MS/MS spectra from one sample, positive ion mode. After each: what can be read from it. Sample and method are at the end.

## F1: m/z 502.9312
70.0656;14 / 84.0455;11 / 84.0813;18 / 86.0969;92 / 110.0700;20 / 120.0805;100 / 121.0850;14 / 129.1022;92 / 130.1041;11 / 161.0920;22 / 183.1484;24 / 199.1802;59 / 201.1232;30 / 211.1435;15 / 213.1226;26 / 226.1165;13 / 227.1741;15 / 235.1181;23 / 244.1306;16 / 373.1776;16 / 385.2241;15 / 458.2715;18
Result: Small ions: 86.0969 C5H12N+, 84.0813 C5H10N+, 84.0455 C4H6NO+, 70.0656 C4H8N+. Commonly read as 86.0969 (leucine or isoleucine immonium), 84.0813 (lysine or pipecolate immonium), though other structures fit. RT 224 s.

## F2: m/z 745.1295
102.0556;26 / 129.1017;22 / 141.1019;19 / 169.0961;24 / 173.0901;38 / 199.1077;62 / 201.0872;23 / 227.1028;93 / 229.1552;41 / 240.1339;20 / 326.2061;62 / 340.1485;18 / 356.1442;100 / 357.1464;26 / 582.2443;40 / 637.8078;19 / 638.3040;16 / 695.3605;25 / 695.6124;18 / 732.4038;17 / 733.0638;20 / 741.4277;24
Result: Small ions: 102.0556 C4H8NO2+. RT 225 s.

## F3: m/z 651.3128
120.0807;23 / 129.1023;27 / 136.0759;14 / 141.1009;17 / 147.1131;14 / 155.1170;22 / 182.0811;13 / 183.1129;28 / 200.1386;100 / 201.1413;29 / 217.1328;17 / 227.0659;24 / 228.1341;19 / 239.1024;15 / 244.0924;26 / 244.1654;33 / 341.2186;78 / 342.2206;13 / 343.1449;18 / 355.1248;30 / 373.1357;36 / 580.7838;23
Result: No confident match or formula. RT 225 s.

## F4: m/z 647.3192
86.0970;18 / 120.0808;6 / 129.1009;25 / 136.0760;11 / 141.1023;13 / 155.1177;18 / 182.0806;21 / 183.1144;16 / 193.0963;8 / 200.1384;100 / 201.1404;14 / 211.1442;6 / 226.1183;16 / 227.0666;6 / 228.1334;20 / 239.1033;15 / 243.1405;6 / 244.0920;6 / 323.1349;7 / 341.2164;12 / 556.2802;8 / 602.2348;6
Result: Small ions: 86.0970 C5H12N+. Commonly read as 86.0970 (leucine or isoleucine immonium), though other structures fit. RT 226 s.

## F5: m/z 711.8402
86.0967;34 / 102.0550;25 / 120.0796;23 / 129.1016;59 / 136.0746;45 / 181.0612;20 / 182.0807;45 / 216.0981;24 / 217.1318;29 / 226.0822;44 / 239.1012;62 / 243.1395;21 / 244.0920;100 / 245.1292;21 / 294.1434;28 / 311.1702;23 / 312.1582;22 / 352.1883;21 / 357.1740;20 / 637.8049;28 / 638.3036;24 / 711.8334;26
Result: Small ions: 102.0550 C4H8NO2+, 86.0967 C5H12N+. Commonly read as 86.0967 (leucine or isoleucine immonium), though other structures fit. RT 226 s.

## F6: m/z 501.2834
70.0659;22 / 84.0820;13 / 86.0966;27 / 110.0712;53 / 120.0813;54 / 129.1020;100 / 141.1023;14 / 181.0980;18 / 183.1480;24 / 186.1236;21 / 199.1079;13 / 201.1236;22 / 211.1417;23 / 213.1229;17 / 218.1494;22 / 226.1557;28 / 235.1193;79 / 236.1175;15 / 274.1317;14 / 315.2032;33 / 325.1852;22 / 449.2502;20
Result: Small ions: 86.0966 C5H12N+, 84.0820 C5H10N+, 70.0659 C4H8N+. Commonly read as 86.0966 (leucine or isoleucine immonium), 70.0659 (proline immonium), though other structures fit. RT 227 s.

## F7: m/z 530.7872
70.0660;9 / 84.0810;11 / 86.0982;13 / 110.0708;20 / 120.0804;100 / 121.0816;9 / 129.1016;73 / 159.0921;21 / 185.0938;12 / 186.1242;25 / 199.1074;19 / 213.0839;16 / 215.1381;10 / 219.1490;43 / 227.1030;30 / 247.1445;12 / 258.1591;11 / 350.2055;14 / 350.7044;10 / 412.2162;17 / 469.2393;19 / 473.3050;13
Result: Small ions: 84.0810 C5H10N+, 70.0660 C4H8N+. RT 230 s.

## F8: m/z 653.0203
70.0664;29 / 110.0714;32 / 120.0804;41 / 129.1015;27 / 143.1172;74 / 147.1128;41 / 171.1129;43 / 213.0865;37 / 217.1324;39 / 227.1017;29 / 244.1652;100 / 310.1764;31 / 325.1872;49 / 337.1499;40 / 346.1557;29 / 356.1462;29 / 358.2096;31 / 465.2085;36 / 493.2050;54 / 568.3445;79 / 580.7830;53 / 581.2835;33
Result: Small ions: 70.0664 C4H8N+. Commonly read as 70.0664 (proline immonium), though other structures fit. RT 231 s.

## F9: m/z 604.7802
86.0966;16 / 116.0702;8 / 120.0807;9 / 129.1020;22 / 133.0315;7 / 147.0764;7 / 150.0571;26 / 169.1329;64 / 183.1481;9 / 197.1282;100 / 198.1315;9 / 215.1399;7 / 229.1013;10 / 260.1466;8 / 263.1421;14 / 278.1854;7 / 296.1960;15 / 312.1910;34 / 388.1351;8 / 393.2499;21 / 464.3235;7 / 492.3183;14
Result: Small ions: 116.0702 C5H10NO2+, 86.0966 C5H12N+. Commonly read as 86.0966 (leucine or isoleucine immonium), though other structures fit. RT 231 s.

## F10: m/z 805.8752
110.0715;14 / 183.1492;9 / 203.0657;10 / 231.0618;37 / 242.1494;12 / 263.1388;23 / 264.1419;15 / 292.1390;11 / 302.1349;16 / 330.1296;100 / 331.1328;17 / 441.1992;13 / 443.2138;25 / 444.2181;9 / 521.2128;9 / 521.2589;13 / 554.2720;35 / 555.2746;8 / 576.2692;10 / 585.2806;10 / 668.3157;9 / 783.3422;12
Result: No annotation. RT 231 s.

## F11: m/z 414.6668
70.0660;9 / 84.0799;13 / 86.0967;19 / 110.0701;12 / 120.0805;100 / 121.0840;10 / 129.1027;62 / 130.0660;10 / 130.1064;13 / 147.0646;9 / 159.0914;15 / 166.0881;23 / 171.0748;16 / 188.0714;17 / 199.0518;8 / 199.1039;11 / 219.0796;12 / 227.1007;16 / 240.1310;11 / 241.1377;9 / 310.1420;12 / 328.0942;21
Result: Small ions: 130.0660 C9H8N+, 86.0967 C5H12N+, 84.0799 C5H10N+, 70.0660 C4H8N+. Commonly read as 86.0967 (leucine or isoleucine immonium), though other structures fit. RT 232 s.

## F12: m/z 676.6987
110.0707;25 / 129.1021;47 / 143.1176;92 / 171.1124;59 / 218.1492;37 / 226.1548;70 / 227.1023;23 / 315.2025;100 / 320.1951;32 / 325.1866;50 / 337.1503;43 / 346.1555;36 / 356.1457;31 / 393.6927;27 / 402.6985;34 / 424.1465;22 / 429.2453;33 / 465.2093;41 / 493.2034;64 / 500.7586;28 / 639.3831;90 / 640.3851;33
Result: Unassigned. RT 232 s.

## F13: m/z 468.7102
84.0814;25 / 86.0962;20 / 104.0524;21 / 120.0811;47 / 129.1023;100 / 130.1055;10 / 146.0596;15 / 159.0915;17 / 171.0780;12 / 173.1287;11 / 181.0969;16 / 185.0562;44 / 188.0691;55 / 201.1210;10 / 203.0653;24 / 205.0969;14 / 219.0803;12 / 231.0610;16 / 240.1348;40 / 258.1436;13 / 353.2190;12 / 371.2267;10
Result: Small ions: 86.0962 C5H12N+, 84.0814 C5H10N+. Commonly read as 86.0962 (leucine or isoleucine immonium), 84.0814 (lysine or pipecolate immonium), though other structures fit. RT 233 s.

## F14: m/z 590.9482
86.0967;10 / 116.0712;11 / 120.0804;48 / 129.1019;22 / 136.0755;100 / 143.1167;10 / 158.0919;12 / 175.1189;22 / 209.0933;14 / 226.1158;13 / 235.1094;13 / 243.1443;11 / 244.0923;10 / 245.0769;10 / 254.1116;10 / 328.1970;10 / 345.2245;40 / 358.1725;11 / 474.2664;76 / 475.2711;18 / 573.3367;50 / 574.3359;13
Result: Small ions: 116.0712 C5H10NO2+, 86.0967 C5H12N+. RT 234 s.

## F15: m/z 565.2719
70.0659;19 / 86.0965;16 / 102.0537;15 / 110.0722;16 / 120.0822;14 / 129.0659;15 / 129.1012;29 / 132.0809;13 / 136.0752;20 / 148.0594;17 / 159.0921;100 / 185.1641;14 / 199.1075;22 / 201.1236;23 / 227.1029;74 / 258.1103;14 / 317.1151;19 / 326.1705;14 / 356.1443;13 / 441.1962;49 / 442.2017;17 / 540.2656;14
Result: Small ions: 132.0809 C9H10N+, 102.0537 C4H8NO2+, 86.0965 C5H12N+, 70.0659 C4H8N+. Commonly read as 86.0965 (leucine or isoleucine immonium), 70.0659 (proline immonium), though other structures fit. RT 235 s.

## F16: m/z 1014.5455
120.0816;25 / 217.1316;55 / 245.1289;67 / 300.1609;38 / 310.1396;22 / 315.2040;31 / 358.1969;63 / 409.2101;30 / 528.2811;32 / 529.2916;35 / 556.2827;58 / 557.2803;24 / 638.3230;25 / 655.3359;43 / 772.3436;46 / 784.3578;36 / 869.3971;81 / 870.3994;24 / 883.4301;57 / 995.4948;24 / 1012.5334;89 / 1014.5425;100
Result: Not annotated. RT 235 s.

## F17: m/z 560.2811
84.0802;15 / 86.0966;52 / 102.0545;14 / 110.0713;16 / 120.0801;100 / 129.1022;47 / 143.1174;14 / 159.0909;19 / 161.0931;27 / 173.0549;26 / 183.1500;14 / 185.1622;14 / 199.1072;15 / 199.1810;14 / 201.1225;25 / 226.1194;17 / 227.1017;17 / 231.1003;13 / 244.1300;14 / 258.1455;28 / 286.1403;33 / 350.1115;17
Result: Small ions: 102.0545 C4H8NO2+, 86.0966 C5H12N+, 84.0802 C5H10N+. Commonly read as 86.0966 (leucine or isoleucine immonium), 84.0802 (lysine or pipecolate immonium), though other structures fit. RT 236 s.

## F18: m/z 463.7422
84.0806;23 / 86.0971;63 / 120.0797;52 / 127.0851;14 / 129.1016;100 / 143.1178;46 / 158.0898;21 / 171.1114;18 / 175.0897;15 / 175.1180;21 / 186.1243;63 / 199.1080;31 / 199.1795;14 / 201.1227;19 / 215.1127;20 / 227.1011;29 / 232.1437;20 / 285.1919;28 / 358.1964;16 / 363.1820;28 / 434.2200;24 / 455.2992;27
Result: Small ions: 86.0971 C5H12N+, 84.0806 C5H10N+. Commonly read as 86.0971 (leucine or isoleucine immonium), 84.0806 (lysine or pipecolate immonium), though other structures fit. RT 236 s.

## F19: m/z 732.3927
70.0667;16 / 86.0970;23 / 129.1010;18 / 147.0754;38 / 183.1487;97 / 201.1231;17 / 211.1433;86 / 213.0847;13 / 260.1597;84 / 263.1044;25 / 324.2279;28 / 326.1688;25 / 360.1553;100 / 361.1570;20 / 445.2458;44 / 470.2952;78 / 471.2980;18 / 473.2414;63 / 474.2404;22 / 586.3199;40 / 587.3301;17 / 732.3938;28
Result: Small ions: 147.0754 C5H11N2O3+, 86.0970 C5H12N+, 70.0667 C4H8N+. Commonly read as 86.0970 (leucine or isoleucine immonium), 70.0667 (proline immonium), though other structures fit. RT 237 s.

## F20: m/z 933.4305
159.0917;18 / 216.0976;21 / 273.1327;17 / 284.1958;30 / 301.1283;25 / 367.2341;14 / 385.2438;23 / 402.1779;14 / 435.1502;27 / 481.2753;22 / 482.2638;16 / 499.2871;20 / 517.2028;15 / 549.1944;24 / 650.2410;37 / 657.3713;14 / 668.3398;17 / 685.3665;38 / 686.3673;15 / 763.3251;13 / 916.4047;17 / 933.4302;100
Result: Precursor loses NH3 to 916.4047. RT 237 s.

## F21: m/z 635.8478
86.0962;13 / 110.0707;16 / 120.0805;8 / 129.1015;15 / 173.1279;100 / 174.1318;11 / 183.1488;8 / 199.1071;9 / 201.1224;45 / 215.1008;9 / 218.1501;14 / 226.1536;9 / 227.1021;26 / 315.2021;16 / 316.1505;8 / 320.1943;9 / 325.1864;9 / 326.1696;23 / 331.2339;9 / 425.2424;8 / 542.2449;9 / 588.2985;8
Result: Small ions: 86.0962 C5H12N+. RT 238 s.

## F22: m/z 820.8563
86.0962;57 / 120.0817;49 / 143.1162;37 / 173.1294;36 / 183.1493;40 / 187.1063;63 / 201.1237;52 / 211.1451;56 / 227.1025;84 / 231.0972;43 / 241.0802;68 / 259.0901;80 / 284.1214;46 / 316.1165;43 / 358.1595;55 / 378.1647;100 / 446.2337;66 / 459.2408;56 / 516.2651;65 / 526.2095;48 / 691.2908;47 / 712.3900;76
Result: Small ions: 86.0962 C5H12N+. Commonly read as 86.0962 (leucine or isoleucine immonium), though other structures fit. RT 238 s.

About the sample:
Source given for the study: food metagenome
Instrument: maXis
Study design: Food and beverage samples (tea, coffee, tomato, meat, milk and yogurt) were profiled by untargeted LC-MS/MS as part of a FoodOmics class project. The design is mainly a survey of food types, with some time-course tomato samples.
Preparation in this study: Ethanol extraction (FoodOmics protocol); C18 reversed-phase UHPLC; Bruker maXis Impact qTOF, positive polarity, MS and MS/MS.
Method: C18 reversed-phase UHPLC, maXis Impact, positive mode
Material: beef
Extract: ethanol
Study: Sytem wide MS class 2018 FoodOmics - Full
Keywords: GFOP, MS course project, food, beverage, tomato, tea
